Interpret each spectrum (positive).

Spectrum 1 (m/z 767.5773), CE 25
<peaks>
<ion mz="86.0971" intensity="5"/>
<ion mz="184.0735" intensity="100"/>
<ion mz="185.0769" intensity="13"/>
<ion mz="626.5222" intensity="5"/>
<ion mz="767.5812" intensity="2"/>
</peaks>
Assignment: The ion is C44H81NO7P+. Class: Glycerophospholipids. What was isolated is the M+1 isotope of that ion. Estimated probability 0.98. RT = 536 s

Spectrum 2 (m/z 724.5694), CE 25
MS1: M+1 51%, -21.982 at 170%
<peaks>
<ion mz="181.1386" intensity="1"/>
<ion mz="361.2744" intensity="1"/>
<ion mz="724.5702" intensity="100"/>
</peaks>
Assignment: A weak lead: HexCer 34:0;O2, C40H79NO8, [M+Na]+. This ion alone may not settle the call. Estimated probability 0.64. RT = 537 s

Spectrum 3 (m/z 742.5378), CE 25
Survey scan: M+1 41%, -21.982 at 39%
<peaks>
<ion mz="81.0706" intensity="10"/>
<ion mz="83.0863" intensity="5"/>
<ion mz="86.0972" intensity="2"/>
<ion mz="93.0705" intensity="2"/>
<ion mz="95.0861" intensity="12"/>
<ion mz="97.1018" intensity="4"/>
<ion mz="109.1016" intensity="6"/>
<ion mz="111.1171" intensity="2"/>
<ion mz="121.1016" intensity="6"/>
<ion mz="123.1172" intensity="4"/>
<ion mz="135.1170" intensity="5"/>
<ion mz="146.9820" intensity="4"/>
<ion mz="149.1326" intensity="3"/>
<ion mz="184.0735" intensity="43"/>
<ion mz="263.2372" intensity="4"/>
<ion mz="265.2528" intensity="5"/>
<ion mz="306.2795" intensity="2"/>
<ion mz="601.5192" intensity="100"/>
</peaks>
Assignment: The ion is C41H77NO8P+. RT = 537 s

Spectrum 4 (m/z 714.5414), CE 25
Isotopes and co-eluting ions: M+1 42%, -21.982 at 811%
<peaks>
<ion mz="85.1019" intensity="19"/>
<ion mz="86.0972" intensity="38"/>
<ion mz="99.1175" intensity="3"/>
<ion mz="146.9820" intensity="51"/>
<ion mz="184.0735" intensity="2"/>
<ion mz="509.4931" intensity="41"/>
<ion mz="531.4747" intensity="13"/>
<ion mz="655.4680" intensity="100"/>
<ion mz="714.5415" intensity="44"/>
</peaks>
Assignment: The ion is C38H78NNaO7P+. RT = 538 s

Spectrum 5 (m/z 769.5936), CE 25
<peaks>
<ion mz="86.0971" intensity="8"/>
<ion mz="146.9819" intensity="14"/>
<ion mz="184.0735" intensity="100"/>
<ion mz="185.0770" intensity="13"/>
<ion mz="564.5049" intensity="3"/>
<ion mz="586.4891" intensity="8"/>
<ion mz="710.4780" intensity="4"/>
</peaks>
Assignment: Likely the lipid PC O-36:4 (C44H82NO7P, [M+H]+). What was isolated is the M+1 isotope of that ion. Estimated probability 0.87. The spectrum may be mixed. RT = 543 s

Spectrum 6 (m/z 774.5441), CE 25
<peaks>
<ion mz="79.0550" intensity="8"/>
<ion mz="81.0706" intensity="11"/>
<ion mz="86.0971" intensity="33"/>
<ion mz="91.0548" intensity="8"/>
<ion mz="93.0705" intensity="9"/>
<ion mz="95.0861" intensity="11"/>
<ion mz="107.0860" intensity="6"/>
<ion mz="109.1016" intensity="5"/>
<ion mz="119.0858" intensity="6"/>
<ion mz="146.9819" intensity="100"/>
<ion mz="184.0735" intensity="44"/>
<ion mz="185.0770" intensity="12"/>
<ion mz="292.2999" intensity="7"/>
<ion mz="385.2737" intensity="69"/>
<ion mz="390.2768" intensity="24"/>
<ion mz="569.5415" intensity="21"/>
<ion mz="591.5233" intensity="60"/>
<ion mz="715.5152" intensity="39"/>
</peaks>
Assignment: The ion is C45H77NO7P+. The spectrum may be mixed. RT = 535 s

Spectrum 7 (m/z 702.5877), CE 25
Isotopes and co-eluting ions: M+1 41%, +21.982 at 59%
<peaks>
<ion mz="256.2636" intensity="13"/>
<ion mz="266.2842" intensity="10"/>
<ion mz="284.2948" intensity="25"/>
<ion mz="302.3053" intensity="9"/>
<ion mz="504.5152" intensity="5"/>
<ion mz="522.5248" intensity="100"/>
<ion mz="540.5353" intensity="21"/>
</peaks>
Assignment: The ion is C40H80NO8+. RT = 536 s

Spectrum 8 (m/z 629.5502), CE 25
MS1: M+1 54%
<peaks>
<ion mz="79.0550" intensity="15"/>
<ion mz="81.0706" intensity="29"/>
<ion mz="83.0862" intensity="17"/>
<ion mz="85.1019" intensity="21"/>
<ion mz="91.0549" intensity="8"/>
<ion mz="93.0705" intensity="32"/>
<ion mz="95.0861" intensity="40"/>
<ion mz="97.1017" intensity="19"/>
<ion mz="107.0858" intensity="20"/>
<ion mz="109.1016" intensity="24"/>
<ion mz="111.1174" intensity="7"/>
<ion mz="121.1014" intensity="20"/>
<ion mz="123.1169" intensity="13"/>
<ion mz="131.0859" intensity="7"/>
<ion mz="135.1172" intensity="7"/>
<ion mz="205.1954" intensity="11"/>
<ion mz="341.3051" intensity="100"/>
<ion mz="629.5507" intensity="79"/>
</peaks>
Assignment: Best ion formula, uncertain: C41H73O4+. Estimated probability 0.74. RT = 539 s.
Peak formulas, by exact mass: 79.0550: C6H7+; 81.0706: C6H9+; 83.0862: C6H11+; 85.1019: C6H13+; 91.0549: C7H7+; 93.0705: C7H9+; 95.0861: C7H11+; 97.1017: C7H13+; 107.0858: C8H11+; 109.1016: C8H13+; 111.1174: C8H15+; 121.1014: C9H13+; 123.1169: C9H15+; 131.0859: C10H11+; 135.1172: C10H15+; 205.1954: C15H25+; 629.5507: precursor

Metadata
Organism: Homo sapiens
MS platform: Thermo Q Exactive Orbitrap
This injection: blank or medium control
Sample: method: positive ion mode; extract: methanol-chloroform lipid extraction; genotype: control shRNA (shNC); strain: RCC4; material: renal cancer cells; medium: DMEM with 10% fetal bovine serum
Project: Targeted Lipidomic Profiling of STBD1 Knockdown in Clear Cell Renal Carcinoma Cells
